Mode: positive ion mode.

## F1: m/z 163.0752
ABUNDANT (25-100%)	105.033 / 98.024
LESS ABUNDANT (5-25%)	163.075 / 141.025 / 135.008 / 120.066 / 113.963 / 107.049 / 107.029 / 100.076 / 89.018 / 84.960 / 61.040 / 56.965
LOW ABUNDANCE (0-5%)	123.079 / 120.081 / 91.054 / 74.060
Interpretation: Tentative composition C10H11O2+. Eluted at 425 s.

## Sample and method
Species: Homo sapiens
MS platform: Q Exactive
Preparation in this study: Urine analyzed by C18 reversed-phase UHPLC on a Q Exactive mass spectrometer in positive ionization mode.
Sample metadata: material: urine; method: C18 RP-UHPLC positive mode, Q Exactive; clinical group: healthy
Data set: SEED Grants - - Urine
MassIVE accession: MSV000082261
